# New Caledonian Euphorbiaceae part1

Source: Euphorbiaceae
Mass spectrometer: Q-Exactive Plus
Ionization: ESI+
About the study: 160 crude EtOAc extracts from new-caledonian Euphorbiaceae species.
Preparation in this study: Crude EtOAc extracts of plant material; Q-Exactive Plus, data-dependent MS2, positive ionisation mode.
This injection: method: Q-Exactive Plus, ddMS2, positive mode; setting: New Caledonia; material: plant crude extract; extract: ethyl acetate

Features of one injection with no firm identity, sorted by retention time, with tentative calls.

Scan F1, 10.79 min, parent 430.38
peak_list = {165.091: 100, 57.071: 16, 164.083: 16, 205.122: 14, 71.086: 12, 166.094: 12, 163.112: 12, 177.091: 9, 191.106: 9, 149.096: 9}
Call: Low-mass fragments fit 163.112 C11H15O+, 149.096 C10H13O+, 71.086 C5H11+.

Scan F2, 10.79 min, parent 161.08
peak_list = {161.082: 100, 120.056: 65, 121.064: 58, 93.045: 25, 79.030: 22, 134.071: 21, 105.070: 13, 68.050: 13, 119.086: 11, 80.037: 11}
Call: Low-mass fragments fit 134.071 C7H8N3+, 93.045 C5H5N2+, 79.030 C4H3N2+.

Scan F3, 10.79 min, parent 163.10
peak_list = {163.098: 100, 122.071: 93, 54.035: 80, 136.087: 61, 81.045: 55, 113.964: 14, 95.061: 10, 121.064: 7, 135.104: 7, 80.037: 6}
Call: Low-mass fragments fit 95.061 C5H7N2+, 81.045 C4H5N2+.

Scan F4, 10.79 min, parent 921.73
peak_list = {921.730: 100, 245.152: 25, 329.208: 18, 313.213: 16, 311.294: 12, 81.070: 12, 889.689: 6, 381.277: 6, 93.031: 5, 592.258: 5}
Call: Low-mass fragments fit 81.070 C6H9+.

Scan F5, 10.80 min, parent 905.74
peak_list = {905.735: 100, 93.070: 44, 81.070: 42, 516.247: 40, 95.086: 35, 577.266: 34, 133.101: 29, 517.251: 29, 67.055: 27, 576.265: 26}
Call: Low-mass fragments fit 95.086 C7H11+, 93.070 C7H9+, 81.070 C6H9+.

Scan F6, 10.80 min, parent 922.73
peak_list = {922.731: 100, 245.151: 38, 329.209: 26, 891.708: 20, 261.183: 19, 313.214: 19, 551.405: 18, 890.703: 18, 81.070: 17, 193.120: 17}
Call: Low-mass fragments fit 81.070 C6H9+.

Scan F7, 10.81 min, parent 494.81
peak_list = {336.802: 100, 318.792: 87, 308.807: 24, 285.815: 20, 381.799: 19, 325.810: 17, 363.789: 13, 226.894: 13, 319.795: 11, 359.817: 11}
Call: Likely inorganic or metal-containing ion. Confidence 0.80.

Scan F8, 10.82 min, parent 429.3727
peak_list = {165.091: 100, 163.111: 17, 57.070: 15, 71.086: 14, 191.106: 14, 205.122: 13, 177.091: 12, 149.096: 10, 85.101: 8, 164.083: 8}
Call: Low-mass fragments fit 85.101 C6H13+, 71.086 C5H11+.
